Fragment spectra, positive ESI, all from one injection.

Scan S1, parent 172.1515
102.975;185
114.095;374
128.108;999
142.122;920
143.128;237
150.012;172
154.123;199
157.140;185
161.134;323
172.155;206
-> Formula: undetermined. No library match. Observed at 4.7 min.

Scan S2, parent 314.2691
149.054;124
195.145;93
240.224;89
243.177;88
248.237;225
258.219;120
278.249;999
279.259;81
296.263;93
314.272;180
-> Precursor loses 2 H2O to 278.249. Composition C18H36NO3+; not identified further. This scan alone may not settle the call. Estimated probability 0.94. Observed at 4.6 min.

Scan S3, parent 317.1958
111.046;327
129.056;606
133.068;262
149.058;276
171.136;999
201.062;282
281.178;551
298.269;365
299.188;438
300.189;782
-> Ion formula probably C16H29O6+. This scan alone may not settle the call. Some main peaks are unassigned, so the spectrum may be mixed. Observed at 4.6 min.

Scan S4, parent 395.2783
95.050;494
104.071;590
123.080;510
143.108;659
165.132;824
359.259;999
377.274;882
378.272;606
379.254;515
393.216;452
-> Precursor loses 2 H2O to 359.259. Ion formula probably C23H39O5+. Observed at 4.7 min.

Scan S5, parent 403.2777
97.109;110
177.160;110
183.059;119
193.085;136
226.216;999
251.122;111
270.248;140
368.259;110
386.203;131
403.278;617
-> [M+H]+ of C20H38N2O6; a weak lead is CCCCCCCCCCCC(=O)NCCN(CCOCC(=O)O)CC(=O)O or something close to it. This scan alone may not settle the call. Estimated probability 0.61. Observed at 4.6 min.
Structure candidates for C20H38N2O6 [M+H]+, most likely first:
- CCCCCCCCCCCC(=O)NCCN(CCOCC(=O)O)CC(=O)O (0.61)
- something else (0.39)

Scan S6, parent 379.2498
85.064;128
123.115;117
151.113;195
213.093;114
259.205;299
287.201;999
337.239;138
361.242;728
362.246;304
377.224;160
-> Precursor loses C2H2O to 337.239. Ion formula probably C22H35O5+. This scan alone may not settle the call. Estimated probability 0.75. Observed at 4.7 min.

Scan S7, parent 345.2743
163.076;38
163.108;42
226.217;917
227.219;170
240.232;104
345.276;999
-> C18H37N2O4+; most likely C18H36N2O4 as [M+H]+. No structure assigned. Estimated probability 0.81. Observed at 4.6 min.
Structure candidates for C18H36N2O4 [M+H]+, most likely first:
- CCCCCCCCCCCC(=O)NCCN(CCO)CC(=O)O (0.49)
- CCCCCCCCCCCC(=O)N(CCO)CCNCC(=O)O (0.04)
- something else (0.47)

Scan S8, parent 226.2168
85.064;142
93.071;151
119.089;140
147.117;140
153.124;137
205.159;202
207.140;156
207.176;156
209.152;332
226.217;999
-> Ion formula probably C14H28NO+. This scan alone may not settle the call. Observed at 4.6 min.

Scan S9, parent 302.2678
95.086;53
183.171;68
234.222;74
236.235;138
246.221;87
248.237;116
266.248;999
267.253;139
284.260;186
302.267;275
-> Precursor loses 2 H2O to 266.248, 3 H2O to 248.237. Tentatively the lipid SPB 17:1;O3 (C17H35NO3, [M+H]+). Estimated probability 0.66. Observed at 4.7 min.

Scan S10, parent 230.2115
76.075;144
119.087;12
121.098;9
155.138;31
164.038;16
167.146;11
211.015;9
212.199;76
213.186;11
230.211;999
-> C13H28NO2+; most likely C13H27NO2 as [M+H]+. No structure assigned. Likely class: Fatty Acyls. This scan alone may not settle the call. Estimated probability 0.93. Observed at 4.8 min.
Structure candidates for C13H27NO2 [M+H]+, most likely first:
- N-(2-hydroxypropyl)decanamide, CCCCCCCCCC(=O)NCC(C)O (0.09)
- N-(2-hydroxyethyl)-N-methyldecanamide, CCCCCCCCCC(=O)N(C)CCO (0.07)
- something else (0.84)

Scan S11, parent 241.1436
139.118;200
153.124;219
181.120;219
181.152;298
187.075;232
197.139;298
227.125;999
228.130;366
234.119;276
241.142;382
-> Ion formula probably C13H21O4+. This scan alone may not settle the call. Some main peaks are unassigned, so the spectrum may be mixed. Observed at 4.6 min.

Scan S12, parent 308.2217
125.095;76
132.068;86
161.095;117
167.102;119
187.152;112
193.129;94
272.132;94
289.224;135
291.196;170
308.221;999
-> Precursor loses NH3 to 291.196. Composition C18H30NO3+; not identified further. Observed at 4.8 min.

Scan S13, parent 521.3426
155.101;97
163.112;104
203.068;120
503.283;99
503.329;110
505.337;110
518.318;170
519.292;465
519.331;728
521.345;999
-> Precursor loses H2O to 503.329. Formula: undetermined. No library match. Observed at 4.6 min.

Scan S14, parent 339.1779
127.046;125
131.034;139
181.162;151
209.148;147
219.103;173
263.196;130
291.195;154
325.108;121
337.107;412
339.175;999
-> Composition C16H28NaO6+; not identified further. This ion alone may not settle the call. Observed at 4.6 min.

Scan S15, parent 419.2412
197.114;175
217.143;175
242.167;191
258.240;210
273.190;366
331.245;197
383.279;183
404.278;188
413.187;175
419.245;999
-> Formula: undetermined. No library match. Observed at 4.7 min.

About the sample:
Species: Homo sapiens
MS platform: maXis
Preparation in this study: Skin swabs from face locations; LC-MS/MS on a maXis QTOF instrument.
Run details: treatment: Colgate facial cleanser; material: facial skin swab; time: day 1, 8 hours after first use
Data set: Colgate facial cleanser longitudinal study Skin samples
